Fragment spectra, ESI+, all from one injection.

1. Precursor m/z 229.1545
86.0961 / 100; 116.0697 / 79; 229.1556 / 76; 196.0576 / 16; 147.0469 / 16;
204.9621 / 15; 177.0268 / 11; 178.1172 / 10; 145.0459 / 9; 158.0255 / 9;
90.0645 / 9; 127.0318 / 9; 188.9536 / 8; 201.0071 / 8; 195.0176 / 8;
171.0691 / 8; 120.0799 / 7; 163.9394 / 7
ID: Tentative composition C11H21N2O3+. Class: Carboxylic acids and derivatives. Estimated probability 0.52. tR 0.7 min.
Structure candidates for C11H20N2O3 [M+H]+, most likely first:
H-Ile-Pro-OH, CCC(C)C(N)C(=O)N1CCCC1C(=O)O: 0.14
Leucylproline, CC(C)CC(N)C(=O)N1CCCC1C(=O)O: 0.06
none of these: 0.80
Annotated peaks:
m/z 86.0961 C5H12N+
m/z 116.0697 C5H10NO2+
m/z 120.0799 C8H10N+
m/z 229.1556 precursor

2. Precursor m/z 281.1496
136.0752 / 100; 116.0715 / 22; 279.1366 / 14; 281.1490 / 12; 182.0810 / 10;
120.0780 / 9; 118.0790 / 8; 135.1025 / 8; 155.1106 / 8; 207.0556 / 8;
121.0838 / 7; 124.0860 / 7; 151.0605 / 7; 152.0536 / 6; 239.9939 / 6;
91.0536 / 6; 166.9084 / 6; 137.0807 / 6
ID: Ion C14H21N2O4+, likely [M+H]+ of C14H20N2O4; structure open. Class: Carboxylic acids and derivatives. Estimated probability 0.85. tR 0.6 min.
Annotated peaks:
m/z 91.0536 C7H7+
m/z 116.0715 C5H10NO2+
m/z 135.1025 C6H15O3+
m/z 136.0752 C8H10NO+
m/z 182.0810 C9H12NO3+
m/z 281.1490 precursor

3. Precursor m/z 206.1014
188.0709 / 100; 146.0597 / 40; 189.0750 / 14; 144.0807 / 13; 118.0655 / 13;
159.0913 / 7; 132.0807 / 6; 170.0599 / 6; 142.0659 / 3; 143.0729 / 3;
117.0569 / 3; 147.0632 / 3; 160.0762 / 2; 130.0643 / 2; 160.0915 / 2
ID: Small ions: 144.0807 C10H10N+, 132.0807 C9H10N+, 118.0655 C8H8N+. tR 0.9 min.

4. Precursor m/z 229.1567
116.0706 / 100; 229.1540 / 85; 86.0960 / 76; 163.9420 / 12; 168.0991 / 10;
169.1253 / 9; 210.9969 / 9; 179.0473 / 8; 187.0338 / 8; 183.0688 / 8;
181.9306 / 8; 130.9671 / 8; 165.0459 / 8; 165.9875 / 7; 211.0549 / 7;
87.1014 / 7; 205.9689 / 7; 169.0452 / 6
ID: Ion C11H21N2O3+, likely [M+H]+ of C11H20N2O3; structure open. A better scan would help confirm this. Estimated probability 0.87. tR 0.8 min.
Structure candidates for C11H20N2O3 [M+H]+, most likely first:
H-Ile-Pro-OH, CCC(C)C(N)C(=O)N1CCCC1C(=O)O: 0.16
Leucylproline, CC(C)CC(N)C(=O)N1CCCC1C(=O)O: 0.11
none of these: 0.73
Annotated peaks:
m/z 86.0960 C5H12N+
m/z 116.0706 C5H10NO2+
m/z 229.1540 precursor

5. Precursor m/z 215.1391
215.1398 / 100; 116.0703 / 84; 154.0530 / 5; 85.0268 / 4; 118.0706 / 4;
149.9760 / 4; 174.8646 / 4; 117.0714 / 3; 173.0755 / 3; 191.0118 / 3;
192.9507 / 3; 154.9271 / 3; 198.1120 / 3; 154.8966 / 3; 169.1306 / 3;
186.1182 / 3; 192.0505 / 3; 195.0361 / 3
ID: Ion C10H19N2O3+, likely [M+H]+ of C10H18N2O3; structure open. Estimated probability 0.85. tR 0.6 min.
Structure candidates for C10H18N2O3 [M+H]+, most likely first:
Valylproline, CC(C)C(N)C(=O)N1CCCC1C(=O)O: 0.13
none of these: 0.87
Annotated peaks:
m/z 116.0703 C5H10NO2+
m/z 215.1398 precursor

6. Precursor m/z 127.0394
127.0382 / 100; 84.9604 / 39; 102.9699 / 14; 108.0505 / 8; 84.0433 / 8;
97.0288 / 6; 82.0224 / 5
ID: Reads as inorganic or metal-containing ion. Estimated probability 0.80. tR 0.6 min.

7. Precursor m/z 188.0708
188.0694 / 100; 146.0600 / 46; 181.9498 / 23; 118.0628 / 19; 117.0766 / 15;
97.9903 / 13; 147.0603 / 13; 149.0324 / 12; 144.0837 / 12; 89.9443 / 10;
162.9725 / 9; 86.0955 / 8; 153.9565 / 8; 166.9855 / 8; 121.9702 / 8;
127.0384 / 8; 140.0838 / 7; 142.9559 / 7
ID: Composition C11H10NO2+; not identified further. tR 0.9 min.

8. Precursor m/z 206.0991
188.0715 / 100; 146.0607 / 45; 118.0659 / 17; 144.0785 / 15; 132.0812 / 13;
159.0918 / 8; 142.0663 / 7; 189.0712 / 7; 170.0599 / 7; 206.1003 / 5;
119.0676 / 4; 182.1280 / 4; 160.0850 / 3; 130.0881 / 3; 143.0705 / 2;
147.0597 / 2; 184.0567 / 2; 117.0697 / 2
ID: Small ions: 132.0812 C9H10N+, 118.0659 C8H8N+. tR 0.9 min.

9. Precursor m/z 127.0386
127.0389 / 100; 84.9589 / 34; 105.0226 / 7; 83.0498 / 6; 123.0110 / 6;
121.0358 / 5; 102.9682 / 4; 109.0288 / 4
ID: Tentative composition C6H7O3+. tR 0.8 min.

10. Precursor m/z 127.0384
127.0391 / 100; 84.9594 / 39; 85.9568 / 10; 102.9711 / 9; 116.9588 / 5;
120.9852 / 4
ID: Tentative composition C6H7O3+. A better scan would help confirm this. tR 1.2 min.

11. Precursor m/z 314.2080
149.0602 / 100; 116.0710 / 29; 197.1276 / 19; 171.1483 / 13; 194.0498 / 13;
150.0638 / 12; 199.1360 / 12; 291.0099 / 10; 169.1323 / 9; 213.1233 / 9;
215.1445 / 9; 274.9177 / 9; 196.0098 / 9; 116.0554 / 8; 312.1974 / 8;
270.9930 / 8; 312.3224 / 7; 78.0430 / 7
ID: Small ions: 116.0710 C5H10NO2+. Tentative formulas, best first: C15H28N3O4+ (score 0.08, explains 51%). tR 1.1 min.

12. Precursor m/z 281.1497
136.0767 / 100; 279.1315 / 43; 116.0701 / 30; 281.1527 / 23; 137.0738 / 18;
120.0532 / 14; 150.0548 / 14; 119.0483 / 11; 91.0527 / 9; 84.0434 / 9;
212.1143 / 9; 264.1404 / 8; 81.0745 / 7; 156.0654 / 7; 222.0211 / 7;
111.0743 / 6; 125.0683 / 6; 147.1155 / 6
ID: Ion C14H21N2O4+, likely [M+H]+ of C14H20N2O4; structure open. A better scan would help confirm this. Estimated probability 0.91. tR 0.7 min.
Structure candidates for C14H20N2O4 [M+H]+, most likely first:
Tyrosyl-Valine, CC(C)C(NC(=O)C(N)Cc1ccc(O)cc1)C(=O)O: 0.08
CCCC(NC(=O)C(N)Cc1ccc(O)cc1)C(=O)O (in silico): 0.05
none of these: 0.87
Annotated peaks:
m/z 84.0434 C4H6NO+
m/z 116.0701 C5H10NO2+
m/z 119.0483 C8H7O+
m/z 136.0767 C8H10NO+
m/z 150.0548 C8H8NO2+
m/z 156.0654 C7H10NO3+
m/z 281.1527 precursor

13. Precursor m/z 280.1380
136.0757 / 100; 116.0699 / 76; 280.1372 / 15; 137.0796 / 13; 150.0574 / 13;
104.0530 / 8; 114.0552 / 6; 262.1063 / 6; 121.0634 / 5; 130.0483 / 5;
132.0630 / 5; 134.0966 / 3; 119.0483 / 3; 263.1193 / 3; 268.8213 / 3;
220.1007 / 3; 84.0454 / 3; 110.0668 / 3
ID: Small ions: 116.0699 C5H10NO2+, 114.0552 C5H8NO2+. Tentative formulas, best first: C15H22NO2S+ (score 0.23, explains 60%). tR 0.7 min.

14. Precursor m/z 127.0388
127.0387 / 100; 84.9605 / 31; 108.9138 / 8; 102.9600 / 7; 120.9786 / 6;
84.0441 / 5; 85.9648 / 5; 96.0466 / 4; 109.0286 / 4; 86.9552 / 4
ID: Tentative composition C6H7O3+. tR 0.6 min.

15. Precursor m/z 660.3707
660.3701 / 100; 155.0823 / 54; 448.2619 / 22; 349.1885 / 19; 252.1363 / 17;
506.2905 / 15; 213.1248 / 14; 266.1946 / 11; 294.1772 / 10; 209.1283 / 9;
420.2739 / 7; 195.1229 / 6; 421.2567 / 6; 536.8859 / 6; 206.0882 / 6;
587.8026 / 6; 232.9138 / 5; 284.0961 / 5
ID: Ion C32H50N7O8+, likely [M+H]+ of C32H49N7O8; structure open. A better scan would help confirm this. Estimated probability 0.89. tR 2.2 min.
Structure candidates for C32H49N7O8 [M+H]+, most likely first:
CC(C)C(NC(=O)C1CCCN1C(=O)C1CCCN1C(=O)C1CCCN1C(=O)CN)C(=O)N1CCCC1C(=O)N1CCCC1C(=O)O (in silico): 0.12
none of these: 0.88
Annotated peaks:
m/z 155.0823 C7H11N2O2+
m/z 206.0882 C5H12N5O4+
m/z 209.1283 C11H17N2O2+
m/z 213.1248 C10H17N2O3+
m/z 294.1772 C10H24N5O5+
m/z 448.2619 C27H34N3O3+
m/z 660.3701 precursor

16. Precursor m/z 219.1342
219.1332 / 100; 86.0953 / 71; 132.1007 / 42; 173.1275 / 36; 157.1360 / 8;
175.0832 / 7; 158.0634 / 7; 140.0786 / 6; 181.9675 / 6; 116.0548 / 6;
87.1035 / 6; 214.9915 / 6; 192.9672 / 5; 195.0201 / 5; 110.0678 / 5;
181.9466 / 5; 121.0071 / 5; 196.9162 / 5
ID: [M+H]+ of C9H18N2O4; a weak lead is Serylleucine, CC(C)CC(NC(=O)C(N)CO)C(=O)O or something close to it. Class: Carboxylic acids and derivatives. A better scan would help confirm this. Estimated probability 0.52. tR 0.6 min.
Structure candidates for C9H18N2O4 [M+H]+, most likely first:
Serylleucine, CC(C)CC(NC(=O)C(N)CO)C(=O)O: 0.20
CC(C)CC(NC(=O)C(O)CN)C(=O)O: 0.11
none of these: 0.69
Annotated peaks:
m/z 86.0953 C5H12N+
m/z 173.1275 C8H17N2O2+
m/z 219.1332 precursor

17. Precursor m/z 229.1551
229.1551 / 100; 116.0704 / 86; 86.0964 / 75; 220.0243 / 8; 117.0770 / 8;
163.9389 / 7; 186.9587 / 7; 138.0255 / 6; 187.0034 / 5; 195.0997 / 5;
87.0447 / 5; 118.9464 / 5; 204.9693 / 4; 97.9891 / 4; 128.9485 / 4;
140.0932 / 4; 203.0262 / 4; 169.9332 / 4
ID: Ion C11H21N2O3+, likely [M+H]+ of C11H20N2O3; structure open. A better scan would help confirm this. Estimated probability 0.93. tR 0.8 min.
Structure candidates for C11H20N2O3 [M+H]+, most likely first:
H-Ile-Pro-OH, CCC(C)C(N)C(=O)N1CCCC1C(=O)O: 0.09
Leucylproline, CC(C)CC(N)C(=O)N1CCCC1C(=O)O: 0.07
none of these: 0.84
Annotated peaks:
m/z 86.0964 C5H12N+
m/z 87.0447 C4H7O2+
m/z 116.0704 C5H10NO2+
m/z 229.1551 precursor

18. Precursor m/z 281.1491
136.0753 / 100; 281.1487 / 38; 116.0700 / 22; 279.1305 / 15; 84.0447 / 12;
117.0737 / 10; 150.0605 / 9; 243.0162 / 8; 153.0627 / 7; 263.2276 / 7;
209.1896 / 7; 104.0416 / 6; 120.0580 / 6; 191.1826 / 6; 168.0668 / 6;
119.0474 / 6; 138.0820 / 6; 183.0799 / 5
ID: Tentative composition C14H21N2O4+. Class: Carboxylic acids and derivatives. Estimated probability 0.54. tR 0.6 min.
Annotated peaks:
m/z 84.0447 C4H6NO+
m/z 116.0700 C5H10NO2+
m/z 136.0753 C8H10NO+
m/z 168.0668 C8H10NO3+
m/z 183.0799 C13H11O+
m/z 281.1487 precursor

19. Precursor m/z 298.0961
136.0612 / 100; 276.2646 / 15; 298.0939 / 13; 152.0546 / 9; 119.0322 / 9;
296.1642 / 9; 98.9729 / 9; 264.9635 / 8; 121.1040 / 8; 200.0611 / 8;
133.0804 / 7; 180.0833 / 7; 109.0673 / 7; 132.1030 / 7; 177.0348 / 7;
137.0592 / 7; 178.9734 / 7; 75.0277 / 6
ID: Ion C11H16N5O3S+, likely [M+H]+ of C11H15N5O3S; structure open. Class: 5'-deoxyribonucleosides. Estimated probability 0.87. tR 1.1 min.
Structure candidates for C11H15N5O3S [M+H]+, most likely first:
5'-methylthioadenosine, CSCC1OC(n2cnc3c(N)ncnc32)C(O)C1O: 0.12
CSC1C(O)C(CO)OC1n1cnc2c(N)ncnc21: 0.05
none of these: 0.83
Annotated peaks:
m/z 75.0277 C3H7S+
m/z 133.0804 C5H13N2S+
m/z 136.0612 C5H6N5+
m/z 137.0592 C8H9O2+
m/z 200.0611 C6H10N5OS+
m/z 298.0939 precursor

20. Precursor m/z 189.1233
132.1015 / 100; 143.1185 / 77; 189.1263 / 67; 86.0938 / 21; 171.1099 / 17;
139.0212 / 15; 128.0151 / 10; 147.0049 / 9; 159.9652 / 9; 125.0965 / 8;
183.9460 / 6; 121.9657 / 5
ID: Losses from the precursor: CH2O2 to 143.1185. Tentative formulas, best first: C8H17N2O3+ (score 0.81, explains 45%). Top candidate: [M+H]+ of C8H16N2O3. If C8H17N2O3+: main product ions: 143.1185 C7H15N2O+, 132.1015 C6H14NO2+. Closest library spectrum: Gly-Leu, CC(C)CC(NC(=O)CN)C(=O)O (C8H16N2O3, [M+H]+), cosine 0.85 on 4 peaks; too weak to name it. tR 0.7 min.

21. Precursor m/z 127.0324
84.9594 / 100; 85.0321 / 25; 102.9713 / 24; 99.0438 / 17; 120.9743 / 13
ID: Reads as inorganic or metal-containing ion. A better scan would help confirm this. Estimated probability 0.57. tR 1.7 min.

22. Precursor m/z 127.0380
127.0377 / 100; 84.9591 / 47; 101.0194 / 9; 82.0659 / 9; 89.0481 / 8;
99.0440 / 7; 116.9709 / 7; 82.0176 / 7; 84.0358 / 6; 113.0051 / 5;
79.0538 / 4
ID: Tentative composition C6H7O3+. A better scan would help confirm this. tR 1.4 min.

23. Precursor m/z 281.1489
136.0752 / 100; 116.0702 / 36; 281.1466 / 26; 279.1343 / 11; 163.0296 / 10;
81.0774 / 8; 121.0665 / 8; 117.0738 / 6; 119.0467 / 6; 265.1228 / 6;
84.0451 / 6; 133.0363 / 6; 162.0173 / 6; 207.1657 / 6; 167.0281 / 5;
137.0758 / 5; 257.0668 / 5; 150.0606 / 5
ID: Ion C14H21N2O4+, likely [M+H]+ of C14H20N2O4; structure open. Estimated probability 0.88. tR 0.7 min.
Annotated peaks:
m/z 84.0451 C4H6NO+
m/z 116.0702 C5H10NO2+
m/z 136.0752 C8H10NO+

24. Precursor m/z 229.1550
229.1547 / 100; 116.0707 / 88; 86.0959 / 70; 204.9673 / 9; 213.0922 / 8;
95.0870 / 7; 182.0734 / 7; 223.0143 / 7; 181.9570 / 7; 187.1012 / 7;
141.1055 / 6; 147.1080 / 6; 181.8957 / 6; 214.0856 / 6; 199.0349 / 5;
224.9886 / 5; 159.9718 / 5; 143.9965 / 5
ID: Ion C11H21N2O3+, likely [M+H]+ of C11H20N2O3; structure open. A better scan would help confirm this. Estimated probability 0.93. tR 0.8 min.
Structure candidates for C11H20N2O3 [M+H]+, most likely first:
H-Ile-Pro-OH, CCC(C)C(N)C(=O)N1CCCC1C(=O)O: 0.09
Leucylproline, CC(C)CC(N)C(=O)N1CCCC1C(=O)O: 0.07
none of these: 0.84
Annotated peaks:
m/z 86.0959 C5H12N+
m/z 95.0870 C7H11+
m/z 116.0707 C5H10NO2+
m/z 229.1547 precursor

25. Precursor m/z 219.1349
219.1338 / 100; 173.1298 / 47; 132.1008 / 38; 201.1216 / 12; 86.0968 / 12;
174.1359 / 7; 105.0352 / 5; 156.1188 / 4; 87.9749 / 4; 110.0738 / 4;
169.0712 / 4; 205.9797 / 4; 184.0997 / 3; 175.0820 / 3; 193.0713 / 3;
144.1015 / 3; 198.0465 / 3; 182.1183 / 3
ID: Ion C9H19N2O4+, likely [M+H]+ of C9H18N2O4; structure open. A better scan would help confirm this. Estimated probability 0.93. tR 0.6 min.
Structure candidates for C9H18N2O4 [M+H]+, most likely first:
Serylleucine, CC(C)CC(NC(=O)C(N)CO)C(=O)O: 0.31
Ser-Ile, CCC(C)C(NC(=O)C(N)CO)C(=O)O: 0.08
none of these: 0.61
Annotated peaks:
m/z 86.0968 C5H12N+
m/z 144.1015 C7H14NO2+
m/z 173.1298 C8H17N2O2+
m/z 219.1338 precursor

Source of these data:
Species: Homo sapiens
Acquired on: impact
Time: day 2
Extract: ethanol-water (9:1)
Method: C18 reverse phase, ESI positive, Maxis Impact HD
Material: feces
Clinical group: healthy
Data set: Malawi Legume Study
Tags: Stool, metabolomics
Accession: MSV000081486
